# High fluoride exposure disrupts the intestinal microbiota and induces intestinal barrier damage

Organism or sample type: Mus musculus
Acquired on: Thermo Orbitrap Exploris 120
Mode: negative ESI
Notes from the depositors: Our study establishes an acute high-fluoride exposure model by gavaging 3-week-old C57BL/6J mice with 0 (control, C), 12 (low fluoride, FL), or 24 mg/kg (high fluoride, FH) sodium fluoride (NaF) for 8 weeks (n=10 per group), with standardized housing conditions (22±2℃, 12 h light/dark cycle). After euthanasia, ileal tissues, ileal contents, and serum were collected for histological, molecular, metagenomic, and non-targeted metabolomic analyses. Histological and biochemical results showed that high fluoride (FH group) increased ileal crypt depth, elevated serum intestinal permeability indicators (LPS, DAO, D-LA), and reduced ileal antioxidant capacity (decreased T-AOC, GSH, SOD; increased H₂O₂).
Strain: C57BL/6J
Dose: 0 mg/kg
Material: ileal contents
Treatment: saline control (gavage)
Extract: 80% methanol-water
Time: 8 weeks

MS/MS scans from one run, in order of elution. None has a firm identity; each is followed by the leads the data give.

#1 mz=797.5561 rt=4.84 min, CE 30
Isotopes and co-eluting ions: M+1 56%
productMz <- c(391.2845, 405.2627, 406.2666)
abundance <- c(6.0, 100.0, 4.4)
ion <- c("C24H39O4-", "C24H37O5-", NA)
Which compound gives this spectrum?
Tentative composition C48H77O9-. Confidence 0.54.

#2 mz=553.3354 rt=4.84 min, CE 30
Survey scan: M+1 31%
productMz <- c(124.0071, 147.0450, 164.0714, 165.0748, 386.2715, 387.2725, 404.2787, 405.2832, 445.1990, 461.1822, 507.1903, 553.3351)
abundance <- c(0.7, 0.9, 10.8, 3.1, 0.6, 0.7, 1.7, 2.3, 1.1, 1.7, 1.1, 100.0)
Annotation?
Ion C33H46NO6-, likely [M-H]- of C33H47NO6; structure open. Likely class: Steroids and steroid derivatives. The selected precursor is its M+1 isotope peak. Confidence 0.92.

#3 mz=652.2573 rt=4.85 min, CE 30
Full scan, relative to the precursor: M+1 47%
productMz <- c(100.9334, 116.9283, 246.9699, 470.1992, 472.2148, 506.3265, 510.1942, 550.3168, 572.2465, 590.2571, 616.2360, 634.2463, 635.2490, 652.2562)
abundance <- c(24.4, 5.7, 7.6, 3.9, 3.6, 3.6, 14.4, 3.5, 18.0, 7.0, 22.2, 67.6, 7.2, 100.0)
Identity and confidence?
Precursor loses H2O to 634.2463, 2 H2O to 616.2360. No confident formula. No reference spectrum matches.

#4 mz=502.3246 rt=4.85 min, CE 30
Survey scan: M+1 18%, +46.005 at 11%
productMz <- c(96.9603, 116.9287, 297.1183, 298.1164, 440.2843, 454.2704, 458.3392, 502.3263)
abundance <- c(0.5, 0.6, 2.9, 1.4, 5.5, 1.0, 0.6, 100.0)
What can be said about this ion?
Tentative composition C30H45O6-. The selected precursor is its M+1 isotope peak.

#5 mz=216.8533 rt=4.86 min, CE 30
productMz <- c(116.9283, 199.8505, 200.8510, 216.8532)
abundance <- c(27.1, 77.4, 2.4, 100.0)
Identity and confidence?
Likely inorganic or metal-containing ion. Confidence 0.80.

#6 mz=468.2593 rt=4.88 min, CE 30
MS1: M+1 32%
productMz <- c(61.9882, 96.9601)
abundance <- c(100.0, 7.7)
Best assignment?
Formula candidates: C24H38NO8- (score 0.66, explains 59%). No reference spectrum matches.

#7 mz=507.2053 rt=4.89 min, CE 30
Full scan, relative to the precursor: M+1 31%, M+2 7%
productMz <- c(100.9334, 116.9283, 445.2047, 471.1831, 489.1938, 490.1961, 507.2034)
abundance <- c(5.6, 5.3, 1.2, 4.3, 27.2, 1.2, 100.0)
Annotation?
Precursor loses H2O to 489.1938, 2 H2O to 471.1831. Formula candidates: C26H35O8S- (score 0.17, explains 62%). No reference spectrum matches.

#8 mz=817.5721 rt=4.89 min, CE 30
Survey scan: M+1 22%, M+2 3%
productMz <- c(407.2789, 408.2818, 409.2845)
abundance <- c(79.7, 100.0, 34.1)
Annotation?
Ion formula C48H79O10-; adduct and structure open. The selected precursor is its M+2 isotope peak. Confidence 0.95.
